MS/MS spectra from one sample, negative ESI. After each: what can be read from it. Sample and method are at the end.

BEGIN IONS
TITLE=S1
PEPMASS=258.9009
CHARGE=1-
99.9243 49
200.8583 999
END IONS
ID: Reads as inorganic or metal-containing ion. This scan alone may not settle the call. Eluted at 39.8 min. Collision energy 21.5.

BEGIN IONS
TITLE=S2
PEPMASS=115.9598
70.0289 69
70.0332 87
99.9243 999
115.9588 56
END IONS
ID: Reads as inorganic or metal-containing ion. This scan alone may not settle the call. The spectrum may be mixed. Eluted at 39.8 min. Collision energy 21.5.

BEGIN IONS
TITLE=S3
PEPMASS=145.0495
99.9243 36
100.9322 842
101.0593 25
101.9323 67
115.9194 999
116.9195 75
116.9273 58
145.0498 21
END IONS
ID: Reads as inorganic or metal-containing ion. The spectrum may be mixed. Eluted at 39.8 min. Collision energy 21.5.

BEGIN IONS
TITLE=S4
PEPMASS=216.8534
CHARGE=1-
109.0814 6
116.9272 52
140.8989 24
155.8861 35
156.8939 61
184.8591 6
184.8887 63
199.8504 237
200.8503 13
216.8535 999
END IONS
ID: Reads as inorganic or metal-containing ion. Eluted at 39.8 min. Collision energy 21.5.

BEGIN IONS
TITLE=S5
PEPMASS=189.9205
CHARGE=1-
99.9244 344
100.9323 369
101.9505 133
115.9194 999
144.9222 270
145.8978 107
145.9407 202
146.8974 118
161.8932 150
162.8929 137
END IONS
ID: Reads as inorganic or metal-containing ion. Eluted at 39.8 min. Collision energy 21.5.

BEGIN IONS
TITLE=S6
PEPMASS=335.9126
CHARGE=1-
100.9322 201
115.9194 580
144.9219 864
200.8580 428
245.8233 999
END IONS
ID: Reads as inorganic or metal-containing ion. Eluted at 39.8 min. Collision energy 21.5.

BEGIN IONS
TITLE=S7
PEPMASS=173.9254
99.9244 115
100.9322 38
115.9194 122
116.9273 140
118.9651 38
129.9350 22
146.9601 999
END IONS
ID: Reads as inorganic or metal-containing ion. Eluted at 39.8 min. Collision energy 21.5.

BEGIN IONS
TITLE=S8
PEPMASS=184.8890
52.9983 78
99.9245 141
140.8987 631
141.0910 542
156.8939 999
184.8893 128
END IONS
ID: Neutral losses: CO to 156.8939, CO2 to 140.8987. Formula: undetermined. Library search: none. The spectrum may be mixed. Eluted at 39.8 min. Collision energy 21.5.

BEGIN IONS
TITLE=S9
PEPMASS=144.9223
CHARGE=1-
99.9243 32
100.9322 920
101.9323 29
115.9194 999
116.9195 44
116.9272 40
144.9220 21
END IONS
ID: Reads as inorganic or metal-containing ion. Eluted at 39.7 min. Collision energy 21.5.

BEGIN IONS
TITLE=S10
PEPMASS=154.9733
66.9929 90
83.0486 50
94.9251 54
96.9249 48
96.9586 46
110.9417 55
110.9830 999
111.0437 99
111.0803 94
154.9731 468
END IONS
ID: Reads as inorganic or metal-containing ion. Eluted at 39.8 min. Collision energy 21.5.

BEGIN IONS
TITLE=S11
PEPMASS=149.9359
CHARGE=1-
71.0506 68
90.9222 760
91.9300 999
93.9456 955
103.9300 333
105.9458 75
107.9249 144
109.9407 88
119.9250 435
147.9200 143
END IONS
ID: Reads as inorganic or metal-containing ion. Eluted at 39.7 min. Collision energy 21.5.

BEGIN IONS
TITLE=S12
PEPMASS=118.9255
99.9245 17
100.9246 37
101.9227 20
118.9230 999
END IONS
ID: Reads as inorganic or metal-containing ion. Eluted at 39.8 min. Collision energy 21.5.

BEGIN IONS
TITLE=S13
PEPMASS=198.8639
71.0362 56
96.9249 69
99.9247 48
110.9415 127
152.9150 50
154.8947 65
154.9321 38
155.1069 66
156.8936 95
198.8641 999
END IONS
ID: Reads as inorganic or metal-containing ion. The spectrum may be mixed. Eluted at 39.7 min. Collision energy 21.5.

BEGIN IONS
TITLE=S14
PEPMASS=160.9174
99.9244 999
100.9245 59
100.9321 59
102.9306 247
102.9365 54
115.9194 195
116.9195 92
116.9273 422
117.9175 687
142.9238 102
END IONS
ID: Reads as inorganic or metal-containing ion. The spectrum may be mixed. Eluted at 39.7 min. Collision energy 21.5.

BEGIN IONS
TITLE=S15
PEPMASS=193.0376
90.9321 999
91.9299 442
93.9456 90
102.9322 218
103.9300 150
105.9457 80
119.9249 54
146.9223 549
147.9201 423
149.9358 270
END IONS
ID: Reads as inorganic or metal-containing ion. The spectrum may be mixed. Eluted at 39.8 min. Collision energy 21.5.

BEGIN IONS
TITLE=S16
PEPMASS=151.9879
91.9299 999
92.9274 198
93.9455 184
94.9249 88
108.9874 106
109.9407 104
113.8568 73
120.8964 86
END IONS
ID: Reads as inorganic or metal-containing ion. Eluted at 39.7 min. Collision energy 21.5.

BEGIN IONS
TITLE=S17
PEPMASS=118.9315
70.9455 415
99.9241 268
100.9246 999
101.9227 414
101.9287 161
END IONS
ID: Reads as inorganic or metal-containing ion. The spectrum may be mixed. Eluted at 39.7 min. Collision energy 21.5.

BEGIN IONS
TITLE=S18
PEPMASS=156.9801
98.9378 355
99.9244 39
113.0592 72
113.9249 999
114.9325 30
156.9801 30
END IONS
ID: Reads as inorganic or metal-containing ion. Eluted at 39.8 min. Collision energy 21.5.

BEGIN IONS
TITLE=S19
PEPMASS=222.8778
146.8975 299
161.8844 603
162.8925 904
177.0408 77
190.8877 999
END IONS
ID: Reads as inorganic or metal-containing ion. Eluted at 39.8 min. Collision energy 21.5.

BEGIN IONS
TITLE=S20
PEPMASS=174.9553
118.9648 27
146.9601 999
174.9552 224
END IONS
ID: Reads as inorganic or metal-containing ion. This scan alone may not settle the call. Eluted at 39.7 min. Collision energy 21.5.

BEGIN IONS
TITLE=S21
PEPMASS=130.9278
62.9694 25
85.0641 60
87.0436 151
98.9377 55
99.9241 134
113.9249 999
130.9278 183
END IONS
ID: Reads as inorganic or metal-containing ion. Eluted at 39.8 min. Collision energy 21.5.

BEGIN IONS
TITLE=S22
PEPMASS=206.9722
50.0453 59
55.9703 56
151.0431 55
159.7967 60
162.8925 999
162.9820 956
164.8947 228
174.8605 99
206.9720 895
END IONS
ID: Reads as inorganic or metal-containing ion. The spectrum may be mixed. Eluted at 39.8 min. Collision energy 21.5.

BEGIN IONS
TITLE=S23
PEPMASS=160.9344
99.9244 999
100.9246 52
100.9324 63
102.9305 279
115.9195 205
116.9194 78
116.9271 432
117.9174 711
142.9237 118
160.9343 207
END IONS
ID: Reads as inorganic or metal-containing ion. The spectrum may be mixed. Eluted at 39.8 min. Collision energy 21.5.

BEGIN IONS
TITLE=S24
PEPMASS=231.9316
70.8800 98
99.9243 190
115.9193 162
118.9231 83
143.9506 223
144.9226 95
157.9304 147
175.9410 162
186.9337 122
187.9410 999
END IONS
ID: Reads as inorganic or metal-containing ion. Eluted at 39.7 min. Collision energy 21.5.

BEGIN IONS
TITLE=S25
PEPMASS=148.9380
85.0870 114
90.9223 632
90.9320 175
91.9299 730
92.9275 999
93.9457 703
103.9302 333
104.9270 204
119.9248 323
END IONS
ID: Reads as inorganic or metal-containing ion. The spectrum may be mixed. Eluted at 39.8 min. Collision energy 21.5.

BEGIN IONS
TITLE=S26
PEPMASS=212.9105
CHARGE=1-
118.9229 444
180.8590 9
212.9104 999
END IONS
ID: Reads as inorganic or metal-containing ion. Eluted at 39.8 min. Collision energy 21.5.

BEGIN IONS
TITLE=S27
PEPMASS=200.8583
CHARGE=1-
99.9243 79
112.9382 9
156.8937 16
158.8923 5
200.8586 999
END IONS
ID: Reads as inorganic or metal-containing ion. Eluted at 39.8 min. Collision energy 21.5.

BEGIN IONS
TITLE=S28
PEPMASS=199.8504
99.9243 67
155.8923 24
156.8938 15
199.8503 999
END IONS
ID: Reads as inorganic or metal-containing ion. Eluted at 39.8 min. Collision energy 21.5.

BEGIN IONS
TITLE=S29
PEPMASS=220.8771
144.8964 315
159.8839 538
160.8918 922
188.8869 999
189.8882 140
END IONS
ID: Reads as inorganic or metal-containing ion. Eluted at 39.8 min. Collision energy 21.5.

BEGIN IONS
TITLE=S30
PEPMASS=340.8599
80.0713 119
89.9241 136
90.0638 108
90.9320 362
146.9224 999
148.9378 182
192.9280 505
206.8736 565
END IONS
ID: Reads as inorganic or metal-containing ion. Eluted at 39.8 min. Collision energy 21.5.

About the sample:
Organism or sample type: Solanum lycopersicum
Mass spectrometer: Thermo Q Exactive Plus Orbitrap
Method: C30 reversed phase, negative mode
Treatment: control (no waterlogging)
Strain: Moneymaker
Material: roots
Extract: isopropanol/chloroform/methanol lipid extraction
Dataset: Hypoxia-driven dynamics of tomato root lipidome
